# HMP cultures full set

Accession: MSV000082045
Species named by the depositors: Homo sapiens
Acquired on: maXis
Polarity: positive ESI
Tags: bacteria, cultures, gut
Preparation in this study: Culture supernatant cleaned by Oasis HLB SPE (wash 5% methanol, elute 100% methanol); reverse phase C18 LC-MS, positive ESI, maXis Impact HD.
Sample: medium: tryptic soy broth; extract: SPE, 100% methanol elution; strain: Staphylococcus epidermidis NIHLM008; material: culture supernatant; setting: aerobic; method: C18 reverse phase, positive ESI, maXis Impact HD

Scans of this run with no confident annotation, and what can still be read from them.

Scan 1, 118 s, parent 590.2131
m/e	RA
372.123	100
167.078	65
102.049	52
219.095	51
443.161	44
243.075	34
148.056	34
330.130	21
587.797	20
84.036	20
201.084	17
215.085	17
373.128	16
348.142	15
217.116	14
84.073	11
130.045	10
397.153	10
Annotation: Likely formula C23H35N5O11S ([M+H]+, ion C23H36N5O11S+).
Peaks: m/z 201.084 C6H11N5O3+•
Chance of each structure for C23H35N5O11S [M+H]+: CSCCC(NC(=O)C1CCC(=O)N1)C(=O)NC(CCC(=O)O)C(=O)NC(C)C(=O)NC(CCC(=O)O)C(=O)O (in silico) 21%; none of these 79%

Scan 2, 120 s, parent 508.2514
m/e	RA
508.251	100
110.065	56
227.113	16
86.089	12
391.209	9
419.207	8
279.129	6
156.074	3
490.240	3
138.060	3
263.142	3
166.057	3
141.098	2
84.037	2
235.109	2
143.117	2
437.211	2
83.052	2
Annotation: Ion formula probably C22H34N7O7+. This scan alone may not settle the call.

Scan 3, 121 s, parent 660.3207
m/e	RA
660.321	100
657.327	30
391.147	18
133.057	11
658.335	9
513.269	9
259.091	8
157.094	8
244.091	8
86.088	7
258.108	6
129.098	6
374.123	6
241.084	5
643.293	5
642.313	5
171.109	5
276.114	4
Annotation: Likely formula C27H45N7O12 ([M+H]+, ion C27H46N7O12+). Class: Polypeptides.
Peaks: m/z 374.123 C8H20N7O10+; m/z 643.293 C27H43N6O12+ (loss of NH3); m/z 660.321 C27H46N7O12+ (precursor)

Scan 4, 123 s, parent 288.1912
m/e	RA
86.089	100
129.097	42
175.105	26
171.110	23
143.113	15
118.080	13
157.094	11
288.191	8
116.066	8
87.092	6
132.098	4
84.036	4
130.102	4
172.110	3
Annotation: Ion formula probably C13H26N3O4+. This scan alone may not settle the call. Much of the strong signal is not assigned to this ion.

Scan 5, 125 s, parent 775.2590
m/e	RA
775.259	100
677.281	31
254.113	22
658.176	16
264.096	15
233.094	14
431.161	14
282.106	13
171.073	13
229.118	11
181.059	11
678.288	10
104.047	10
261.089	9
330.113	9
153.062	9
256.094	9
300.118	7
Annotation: Mass differences fit H3PO4 to 677.281. No confident formula. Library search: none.

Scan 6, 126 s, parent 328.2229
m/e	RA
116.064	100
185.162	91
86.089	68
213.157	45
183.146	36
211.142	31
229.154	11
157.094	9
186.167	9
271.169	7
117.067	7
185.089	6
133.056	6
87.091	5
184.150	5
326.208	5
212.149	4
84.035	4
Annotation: Ion formula probably C16H30N3O4+. This scan alone may not settle the call. Much of the strong signal is not assigned to this ion.

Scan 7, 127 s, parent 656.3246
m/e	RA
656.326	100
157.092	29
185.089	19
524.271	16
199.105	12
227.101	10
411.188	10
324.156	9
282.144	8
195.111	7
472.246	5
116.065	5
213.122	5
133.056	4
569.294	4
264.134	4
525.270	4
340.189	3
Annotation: Likely formula C28H45N7O11 ([M+H]+, ion C28H46N7O11+). Class: Polypeptides.
Peaks: m/z 195.111 C10H15N2O2+; m/z 199.105 C4H15N4O5+; m/z 213.122 C10H17N2O3+; m/z 227.101 C10H15N2O4+; m/z 264.134 C13H18N3O3+; m/z 411.188 C18H27N4O7+; m/z 524.271 C24H38N5O8+ (loss of C4H8N2O3); m/z 656.326 C28H46N7O11+ (precursor)
Chance of each structure for C28H45N7O11 [M+H]+: CCC(C)C(NC(=O)C(CCC(=O)O)NC(=O)C1CCCN1C(=O)C1CCCN1C(=O)C(N)CO)C(=O)NC(CC(N)=O)C(=O)O 28%; none of these 72%

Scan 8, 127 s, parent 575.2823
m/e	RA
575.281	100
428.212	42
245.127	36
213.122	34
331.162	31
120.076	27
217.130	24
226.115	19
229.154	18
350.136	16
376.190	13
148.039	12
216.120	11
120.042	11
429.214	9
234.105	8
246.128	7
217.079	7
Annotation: [M+H]+ of C27H38N6O8; a weak lead is NC(=O)CCC(NC(=O)C1CCCN1C(=O)C1CCCN1C(=O)C(N)Cc1ccccc1)C(=O)NC(CO)C(=O)O or something close to it. Class: Polypeptides.
Peaks: m/z 120.076 C3H10N3O2+; m/z 148.039 C8H6NO2+; m/z 217.079 C6H11N5O4+•; m/z 226.115 C5H16N5O5+; m/z 229.154 C11H21N2O3+; m/z 245.127 C14H17N2O2+; m/z 376.190 C24H26NO3+ (loss of C3H13N5O5); m/z 428.212 C18H30N5O7+ (loss of C9H9NO); m/z 575.281 C27H39N6O8+ (precursor)
Chance of each structure for C27H38N6O8 [M+H]+: NC(=O)CCC(NC(=O)C1CCCN1C(=O)C1CCCN1C(=O)C(N)Cc1ccccc1)C(=O)NC(CO)C(=O)O 70%; none of these 30%

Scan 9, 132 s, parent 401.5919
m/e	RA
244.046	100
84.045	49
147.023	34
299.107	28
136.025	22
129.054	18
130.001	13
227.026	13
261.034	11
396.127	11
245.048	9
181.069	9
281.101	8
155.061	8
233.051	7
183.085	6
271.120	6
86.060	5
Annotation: By mass alone: 86.060 C4H8NO+, 84.045 C4H6NO+. No confident formula. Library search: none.

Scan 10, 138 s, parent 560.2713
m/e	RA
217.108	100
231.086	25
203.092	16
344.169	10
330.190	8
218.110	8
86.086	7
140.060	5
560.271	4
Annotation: [M+H]+ of C27H37N5O8; a weak lead is CC(N)C(=O)N1CCCC1C(=O)NC(Cc1ccccc1)C(=O)N1CCCC1C(=O)NC(CCC(=O)O)C(=O)O or something close to it. This scan alone may not settle the call.
Chance of each structure for C27H37N5O8 [M+H]+: CC(N)C(=O)N1CCCC1C(=O)NC(Cc1ccccc1)C(=O)N1CCCC1C(=O)NC(CCC(=O)O)C(=O)O 69%; none of these 31%

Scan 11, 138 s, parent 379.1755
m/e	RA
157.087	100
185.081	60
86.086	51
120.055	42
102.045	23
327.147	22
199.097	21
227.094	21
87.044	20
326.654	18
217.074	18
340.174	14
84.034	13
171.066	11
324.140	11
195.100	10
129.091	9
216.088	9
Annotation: By mass alone: 87.044 C4H7O2+. No confident formula. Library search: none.

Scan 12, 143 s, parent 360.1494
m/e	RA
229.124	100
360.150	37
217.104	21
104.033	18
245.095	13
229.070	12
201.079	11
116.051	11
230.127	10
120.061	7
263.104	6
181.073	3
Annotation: By mass alone: 104.033 C3H6NO3+. No confident formula. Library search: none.

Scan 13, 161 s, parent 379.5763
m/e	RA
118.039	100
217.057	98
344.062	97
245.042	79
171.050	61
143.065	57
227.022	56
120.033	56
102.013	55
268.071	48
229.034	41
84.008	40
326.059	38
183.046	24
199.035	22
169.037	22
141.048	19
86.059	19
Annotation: By mass alone: 86.059 C4H8NO+, 84.008 C3H2NO2+. No confident formula. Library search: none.

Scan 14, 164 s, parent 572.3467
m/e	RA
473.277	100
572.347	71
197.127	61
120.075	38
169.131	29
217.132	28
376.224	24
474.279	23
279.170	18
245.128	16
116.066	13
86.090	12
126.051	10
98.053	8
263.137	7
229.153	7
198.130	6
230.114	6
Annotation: [M+H]+ of C30H45N5O6; a weak lead is CC(C)CC(NC(=O)C(Cc1ccccc1)NC(=O)C1CCCN1C(=O)C1CCCN1C(=O)C(N)C(C)C)C(=O)O or something close to it. Class: Polypeptides.
Peaks: m/z 120.075 C3H10N3O2+; m/z 217.132 C13H17N2O+; m/z 229.153 C11H21N2O3+; m/z 230.114 C9H16N3O4+; m/z 245.128 C14H17N2O2+; m/z 279.170 C15H23N2O3+; m/z 473.277 C25H37N4O5+ (loss of C5H9NO); m/z 572.347 C30H46N5O6+ (precursor)
Chance of each structure for C30H45N5O6 [M+H]+: CC(C)CC(NC(=O)C(Cc1ccccc1)NC(=O)C1CCCN1C(=O)C1CCCN1C(=O)C(N)C(C)C)C(=O)O 53%; CCC(C)C(NC(=O)C(Cc1ccccc1)NC(=O)C1CCCN1C(=O)C1CCCN1C(=O)C(N)C(C)C)C(=O)O (in silico) 5%; none of these 42%

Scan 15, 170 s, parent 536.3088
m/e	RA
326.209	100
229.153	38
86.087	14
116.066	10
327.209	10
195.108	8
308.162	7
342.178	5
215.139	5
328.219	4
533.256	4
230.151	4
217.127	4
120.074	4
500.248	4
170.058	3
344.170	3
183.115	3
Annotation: Likely formula C26H41N5O7 ([M+H]+, ion C26H42N5O7+). Class: Polypeptides. This scan alone may not settle the call.
Peaks: m/z 195.108 C5H15N4O4+; m/z 215.139 C10H19N2O3+; m/z 229.153 C11H21N2O3+; m/z 328.219 C11H30N5O6+
Chance of each structure for C26H41N5O7 [M+H]+: CCC(C)C(NC(=O)C1CCCN1C(=O)C1CCCN1C(=O)C(NC(=O)C1CCC(=O)N1)C(C)C)C(=O)O (in silico) 9%; CC(C)CC(NC(=O)C1CCCN1C(=O)C1CCCN1C(=O)C(NC(=O)C1CCC(=O)N1)C(C)C)C(=O)O (in silico) 6%; none of these 85%

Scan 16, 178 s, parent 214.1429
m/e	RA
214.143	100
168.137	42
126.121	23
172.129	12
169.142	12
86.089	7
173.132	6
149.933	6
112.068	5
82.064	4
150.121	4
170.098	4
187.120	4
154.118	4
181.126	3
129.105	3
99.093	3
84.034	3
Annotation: Likely formula C11H19NO3 ([M+H]+, ion C11H20NO3+).

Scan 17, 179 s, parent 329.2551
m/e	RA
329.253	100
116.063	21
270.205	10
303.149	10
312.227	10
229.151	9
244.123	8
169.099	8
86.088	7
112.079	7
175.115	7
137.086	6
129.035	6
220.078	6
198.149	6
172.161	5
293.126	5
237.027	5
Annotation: Ion formula probably C16H33N4O3+. This scan alone may not settle the call.

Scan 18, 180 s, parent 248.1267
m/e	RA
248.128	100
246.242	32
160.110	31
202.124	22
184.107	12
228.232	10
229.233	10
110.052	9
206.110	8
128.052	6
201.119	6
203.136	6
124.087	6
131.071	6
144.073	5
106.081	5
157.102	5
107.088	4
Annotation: Ion formula probably C14H18NO3+. This scan alone may not settle the call.

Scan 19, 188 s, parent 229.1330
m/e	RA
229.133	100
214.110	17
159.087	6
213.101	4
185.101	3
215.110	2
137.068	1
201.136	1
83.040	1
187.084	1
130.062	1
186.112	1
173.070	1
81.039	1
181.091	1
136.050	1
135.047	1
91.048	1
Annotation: [M+H]+ of C14H16N2O; best candidate, uncertain: Aureusimine B, CC(C)c1ncc(Cc2ccccc2)[nH]c1=O. This scan alone may not settle the call.
Peaks: m/z 173.070 C10H9N2O+ (loss of C4H8); m/z 213.101 C13H13N2O+ (loss of CH4); m/z 214.110 C13H14N2O+•; m/z 229.133 C14H17N2O+ (precursor)
Chance of each structure for C14H16N2O [M+H]+: Aureusimine B, CC(C)c1ncc(Cc2ccccc2)[nH]c1=O 67%; none of these 33%

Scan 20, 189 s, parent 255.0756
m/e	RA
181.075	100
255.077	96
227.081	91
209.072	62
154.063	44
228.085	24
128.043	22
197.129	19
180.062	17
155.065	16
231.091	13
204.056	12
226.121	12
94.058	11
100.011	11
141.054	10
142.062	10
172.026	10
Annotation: Composition C14H11N2O3+; not identified further. This scan alone may not settle the call.

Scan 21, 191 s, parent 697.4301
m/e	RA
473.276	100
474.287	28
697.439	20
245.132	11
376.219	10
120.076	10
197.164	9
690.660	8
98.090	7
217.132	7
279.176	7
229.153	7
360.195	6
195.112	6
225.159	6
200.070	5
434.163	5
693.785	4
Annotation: Likely formula C37H56N6O7 ([M+H]+, ion C37H57N6O7+). Class: Polypeptides. This scan alone may not settle the call.
Peaks: m/z 120.076 C3H10N3O2+; m/z 195.112 C10H15N2O2+; m/z 197.164 C11H21N2O+; m/z 200.070 C12H10NO2+; m/z 217.132 C13H17N2O+; m/z 225.159 C12H21N2O2+; m/z 229.153 C11H21N2O3+; m/z 245.132 C19H17+; m/z 279.176 C9H23N6O4+; m/z 360.195 C24H26NO2+; m/z 376.219 C15H30N5O6+; m/z 434.163 C19H24N5O7+

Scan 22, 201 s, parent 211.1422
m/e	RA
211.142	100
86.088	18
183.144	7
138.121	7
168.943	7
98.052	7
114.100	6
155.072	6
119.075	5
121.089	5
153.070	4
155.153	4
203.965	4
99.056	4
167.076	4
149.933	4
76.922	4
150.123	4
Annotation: By mass alone: 155.153 C9H19N2+. No confident formula. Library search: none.

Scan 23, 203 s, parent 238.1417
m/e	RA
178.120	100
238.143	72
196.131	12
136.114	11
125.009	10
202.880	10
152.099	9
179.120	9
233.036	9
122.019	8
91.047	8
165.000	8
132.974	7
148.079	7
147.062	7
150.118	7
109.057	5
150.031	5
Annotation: Composition C13H20NO3+; not identified further. This scan alone may not settle the call. Much of the strong signal is not assigned to this ion.

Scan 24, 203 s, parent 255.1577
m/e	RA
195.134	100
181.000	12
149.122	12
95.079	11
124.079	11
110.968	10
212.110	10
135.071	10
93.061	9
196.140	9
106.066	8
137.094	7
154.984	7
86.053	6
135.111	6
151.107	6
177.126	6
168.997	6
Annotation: Ion formula probably C14H23O4+. This scan alone may not settle the call. Much of the strong signal is not assigned to this ion.

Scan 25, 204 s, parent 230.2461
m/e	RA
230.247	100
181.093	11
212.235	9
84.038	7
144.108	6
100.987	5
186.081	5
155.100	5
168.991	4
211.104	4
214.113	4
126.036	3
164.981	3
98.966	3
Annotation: Ion formula probably C14H32NO+. This scan alone may not settle the call.
